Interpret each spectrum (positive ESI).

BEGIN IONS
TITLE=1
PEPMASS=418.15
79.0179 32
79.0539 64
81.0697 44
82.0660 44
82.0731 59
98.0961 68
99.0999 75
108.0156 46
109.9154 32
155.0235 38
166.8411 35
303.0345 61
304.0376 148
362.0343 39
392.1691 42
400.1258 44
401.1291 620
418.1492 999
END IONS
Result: By mass alone: 98.0961 C6H12N+, 81.0697 C6H9+, 79.0539 C6H7+, 79.0179 C5H3O+. Retention 6.0 min.

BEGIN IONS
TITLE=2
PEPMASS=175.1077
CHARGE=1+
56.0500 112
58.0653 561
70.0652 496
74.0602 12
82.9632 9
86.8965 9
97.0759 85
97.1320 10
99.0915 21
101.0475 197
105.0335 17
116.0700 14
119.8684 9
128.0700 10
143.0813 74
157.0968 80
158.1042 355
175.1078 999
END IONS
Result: By mass alone: 157.0968 C7H13N2O2+, 143.0813 C6H11N2O2+, 97.0759 C5H9N2+, 70.0652 C4H8N+, 58.0653 C3H8N+. Retention 6.0 min.

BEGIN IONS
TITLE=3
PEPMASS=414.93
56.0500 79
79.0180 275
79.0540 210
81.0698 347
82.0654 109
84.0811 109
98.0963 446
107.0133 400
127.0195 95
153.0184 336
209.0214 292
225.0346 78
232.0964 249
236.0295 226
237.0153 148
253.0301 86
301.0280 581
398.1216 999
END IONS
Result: By mass alone: 98.0963 C6H12N+, 84.0811 C5H10N+, 82.0654 C5H8N+, 81.0698 C6H9+, 79.0540 C6H7+, 79.0180 C5H3O+. Retention 6.0 min.

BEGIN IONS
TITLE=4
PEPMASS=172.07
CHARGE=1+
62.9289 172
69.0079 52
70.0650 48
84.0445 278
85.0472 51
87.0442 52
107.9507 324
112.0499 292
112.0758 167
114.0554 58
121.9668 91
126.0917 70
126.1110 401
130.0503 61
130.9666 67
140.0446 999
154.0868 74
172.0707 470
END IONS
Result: By mass alone: 87.0442 C4H7O2+, 84.0445 C4H6NO+, 69.0079 C2HN2O+. Retention 5.7 min.

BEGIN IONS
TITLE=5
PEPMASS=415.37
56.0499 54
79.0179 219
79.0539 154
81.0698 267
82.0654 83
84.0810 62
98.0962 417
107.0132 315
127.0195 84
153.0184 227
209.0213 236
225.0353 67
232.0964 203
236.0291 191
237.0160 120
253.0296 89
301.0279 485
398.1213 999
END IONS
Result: By mass alone: 98.0962 C6H12N+, 84.0810 C5H10N+, 82.0654 C5H8N+, 81.0698 C6H9+, 79.0539 C6H7+, 79.0179 C5H3O+, 56.0499 C3H6N+. Retention 5.1 min.

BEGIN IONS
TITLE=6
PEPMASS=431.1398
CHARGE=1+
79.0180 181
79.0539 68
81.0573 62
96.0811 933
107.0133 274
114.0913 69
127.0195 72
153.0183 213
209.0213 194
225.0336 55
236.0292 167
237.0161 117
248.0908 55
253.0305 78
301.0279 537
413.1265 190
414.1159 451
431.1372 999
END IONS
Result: By mass alone: 114.0913 C6H12NO+, 96.0811 C6H10N+, 79.0539 C6H7+, 79.0180 C5H3O+. Retention 4.7 min.

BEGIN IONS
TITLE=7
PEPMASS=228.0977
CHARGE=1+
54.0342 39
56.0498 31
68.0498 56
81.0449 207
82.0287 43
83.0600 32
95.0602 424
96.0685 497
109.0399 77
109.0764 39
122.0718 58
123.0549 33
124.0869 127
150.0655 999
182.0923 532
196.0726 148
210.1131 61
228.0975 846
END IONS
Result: By mass alone: 124.0869 C6H10N3+, 109.0399 C5H5N2O+, 95.0602 C5H7N2+, 81.0449 C4H5N2+, 68.0498 C4H6N+. Retention 4.4 min.

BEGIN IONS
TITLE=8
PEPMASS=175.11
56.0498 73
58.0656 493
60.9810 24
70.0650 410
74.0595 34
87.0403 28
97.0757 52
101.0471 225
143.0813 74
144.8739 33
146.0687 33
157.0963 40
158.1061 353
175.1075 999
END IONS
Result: By mass alone: 56.0498 C3H6N+. Retention 6.5 min.

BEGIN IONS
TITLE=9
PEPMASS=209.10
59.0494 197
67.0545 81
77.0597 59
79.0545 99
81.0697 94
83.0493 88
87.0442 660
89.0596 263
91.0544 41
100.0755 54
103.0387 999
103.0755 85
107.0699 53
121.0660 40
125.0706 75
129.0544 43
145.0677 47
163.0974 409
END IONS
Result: By mass alone: 125.0706 C6H9N2O+, 107.0699 C4H11O3+, 103.0387 C4H7O3+, 100.0755 C5H10NO+, 89.0596 C4H9O2+, 83.0493 C5H7O+, 81.0697 C6H9+, 79.0545 C6H7+, 77.0597 C3H9O2+, 67.0545 C5H7+, 59.0494 C3H7O+. Retention 4.7 min.

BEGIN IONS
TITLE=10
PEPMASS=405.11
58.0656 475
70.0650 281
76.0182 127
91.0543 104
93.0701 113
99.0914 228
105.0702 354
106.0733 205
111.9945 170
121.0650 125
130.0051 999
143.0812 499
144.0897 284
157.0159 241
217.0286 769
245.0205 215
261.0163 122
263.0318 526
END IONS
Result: By mass alone: 143.0812 C6H11N2O2+, 121.0650 C8H9O+, 105.0702 C8H9+, 99.0914 C5H11N2+, 93.0701 C7H9+, 91.0543 C7H7+, 70.0650 C4H8N+, 58.0656 C3H8N+. Retention 4.4 min.

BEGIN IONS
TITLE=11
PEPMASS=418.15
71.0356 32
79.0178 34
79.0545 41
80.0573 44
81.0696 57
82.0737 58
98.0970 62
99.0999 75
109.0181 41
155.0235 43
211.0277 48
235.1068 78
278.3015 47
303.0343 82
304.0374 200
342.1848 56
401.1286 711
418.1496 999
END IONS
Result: By mass alone: 81.0696 C6H9+, 79.0545 C6H7+. Retention 5.2 min.

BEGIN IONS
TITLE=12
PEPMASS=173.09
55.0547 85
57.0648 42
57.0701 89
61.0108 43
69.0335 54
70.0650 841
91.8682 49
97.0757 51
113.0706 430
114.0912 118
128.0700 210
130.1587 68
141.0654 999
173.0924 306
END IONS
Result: By mass alone: 141.0654 C6H9N2O2+, 114.0912 C6H12NO+, 113.0706 C5H9N2O+, 97.0757 C5H9N2+, 70.0650 C4H8N+. Retention 5.8 min.

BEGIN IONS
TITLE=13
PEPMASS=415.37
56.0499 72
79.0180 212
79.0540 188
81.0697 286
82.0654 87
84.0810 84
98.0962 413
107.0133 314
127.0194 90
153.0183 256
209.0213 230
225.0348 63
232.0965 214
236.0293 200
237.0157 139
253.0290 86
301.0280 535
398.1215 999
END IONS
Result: By mass alone: 98.0962 C6H12N+, 84.0810 C5H10N+, 82.0654 C5H8N+, 81.0697 C6H9+, 79.0540 C6H7+, 79.0180 C5H3O+, 56.0499 C3H6N+. Retention 5.4 min.

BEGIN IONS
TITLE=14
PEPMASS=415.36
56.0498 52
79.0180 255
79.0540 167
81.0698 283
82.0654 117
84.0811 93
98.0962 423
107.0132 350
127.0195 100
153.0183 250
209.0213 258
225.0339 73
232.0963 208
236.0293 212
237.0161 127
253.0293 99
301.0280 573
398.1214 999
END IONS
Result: By mass alone: 98.0962 C6H12N+, 84.0811 C5H10N+, 82.0654 C5H8N+, 81.0698 C6H9+, 79.0540 C6H7+, 79.0180 C5H3O+, 56.0498 C3H6N+. Retention 6.6 min.

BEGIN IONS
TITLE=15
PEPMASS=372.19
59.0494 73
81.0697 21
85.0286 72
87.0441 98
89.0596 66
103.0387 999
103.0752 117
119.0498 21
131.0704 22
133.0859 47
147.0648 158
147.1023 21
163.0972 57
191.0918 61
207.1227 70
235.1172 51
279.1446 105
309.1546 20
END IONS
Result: By mass alone: 103.0752 C5H11O2+, 103.0387 C4H7O3+, 89.0596 C4H9O2+, 87.0441 C4H7O2+, 85.0286 C4H5O2+, 59.0494 C3H7O+. Retention 4.5 min.

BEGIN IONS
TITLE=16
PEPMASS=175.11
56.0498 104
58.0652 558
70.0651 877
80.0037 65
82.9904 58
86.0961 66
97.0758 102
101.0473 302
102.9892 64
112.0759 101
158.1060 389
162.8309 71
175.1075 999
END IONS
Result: By mass alone: 56.0498 C3H6N+. Retention 5.4 min.

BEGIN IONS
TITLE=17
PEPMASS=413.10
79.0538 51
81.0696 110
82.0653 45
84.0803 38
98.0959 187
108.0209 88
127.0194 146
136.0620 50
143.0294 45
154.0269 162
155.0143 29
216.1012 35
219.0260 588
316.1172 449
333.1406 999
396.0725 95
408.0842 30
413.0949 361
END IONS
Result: By mass alone: 98.0959 C6H12N+, 81.0696 C6H9+, 79.0538 C6H7+. Retention 5.0 min.

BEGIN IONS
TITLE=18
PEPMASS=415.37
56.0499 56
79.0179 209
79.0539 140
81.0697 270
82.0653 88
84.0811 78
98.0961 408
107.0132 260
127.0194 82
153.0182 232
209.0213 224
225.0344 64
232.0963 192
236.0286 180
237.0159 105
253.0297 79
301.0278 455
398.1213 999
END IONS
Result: By mass alone: 98.0961 C6H12N+, 84.0811 C5H10N+, 82.0653 C5H8N+, 81.0697 C6H9+, 79.0539 C6H7+, 79.0179 C5H3O+, 56.0499 C3H6N+. Retention 6.1 min.

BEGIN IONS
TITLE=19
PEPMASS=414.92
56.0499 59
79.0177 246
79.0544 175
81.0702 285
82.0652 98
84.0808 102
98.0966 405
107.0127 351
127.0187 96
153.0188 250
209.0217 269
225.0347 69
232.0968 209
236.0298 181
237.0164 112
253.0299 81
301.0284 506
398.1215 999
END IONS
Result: By mass alone: 98.0966 C6H12N+, 84.0808 C5H10N+, 82.0652 C5H8N+, 81.0702 C6H9+, 79.0544 C6H7+, 79.0177 C5H3O+, 56.0499 C3H6N+. Retention 6.6 min.

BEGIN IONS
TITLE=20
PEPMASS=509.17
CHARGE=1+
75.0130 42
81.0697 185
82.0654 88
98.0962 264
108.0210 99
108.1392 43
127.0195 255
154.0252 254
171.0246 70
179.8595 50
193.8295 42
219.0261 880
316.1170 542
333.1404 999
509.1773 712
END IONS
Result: By mass alone: 98.0962 C6H12N+, 82.0654 C5H8N+, 81.0697 C6H9+. Retention 5.7 min.

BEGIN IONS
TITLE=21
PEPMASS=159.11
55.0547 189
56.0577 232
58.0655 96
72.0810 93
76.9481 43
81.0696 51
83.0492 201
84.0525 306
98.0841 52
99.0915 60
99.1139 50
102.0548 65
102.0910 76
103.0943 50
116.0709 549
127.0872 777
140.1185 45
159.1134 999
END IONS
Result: Not annotated. Retention 4.5 min.

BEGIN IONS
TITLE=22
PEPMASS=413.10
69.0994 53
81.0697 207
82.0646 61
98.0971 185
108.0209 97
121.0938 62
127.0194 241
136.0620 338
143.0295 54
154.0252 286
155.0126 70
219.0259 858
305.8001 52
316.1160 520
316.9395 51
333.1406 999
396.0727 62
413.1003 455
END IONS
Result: By mass alone: 136.0620 C5H6N5+, 82.0646 C5H8N+, 81.0697 C6H9+. Retention 5.4 min.

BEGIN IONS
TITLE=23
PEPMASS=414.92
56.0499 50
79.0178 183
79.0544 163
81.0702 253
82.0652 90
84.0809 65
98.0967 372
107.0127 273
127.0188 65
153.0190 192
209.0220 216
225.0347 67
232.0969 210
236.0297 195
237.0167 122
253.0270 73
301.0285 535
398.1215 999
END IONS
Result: By mass alone: 98.0967 C6H12N+, 84.0809 C5H10N+, 82.0652 C5H8N+, 81.0702 C6H9+, 79.0544 C6H7+, 79.0178 C5H3O+. Retention 5.5 min.

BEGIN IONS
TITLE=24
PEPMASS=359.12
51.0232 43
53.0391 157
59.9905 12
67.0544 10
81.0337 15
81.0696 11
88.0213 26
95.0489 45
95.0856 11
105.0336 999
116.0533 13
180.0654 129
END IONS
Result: Unassigned. Retention 4.5 min.

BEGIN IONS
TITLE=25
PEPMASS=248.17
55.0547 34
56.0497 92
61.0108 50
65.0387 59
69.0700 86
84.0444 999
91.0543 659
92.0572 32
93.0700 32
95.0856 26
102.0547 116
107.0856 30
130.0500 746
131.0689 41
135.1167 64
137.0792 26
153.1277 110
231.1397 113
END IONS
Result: By mass alone: 56.0497 C3H6N+. Retention 4.5 min.

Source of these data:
Organism or sample type: Homo sapiens
Mass spectrometer: Q Exactive
Sample: extract: chloroform/methanol/water (1:3:1); method: pHILIC, Q Exactive, positive mode MS/MS; material: urine; smoking: ExSmoker; clinical group: resistant hypertension patients
Dataset: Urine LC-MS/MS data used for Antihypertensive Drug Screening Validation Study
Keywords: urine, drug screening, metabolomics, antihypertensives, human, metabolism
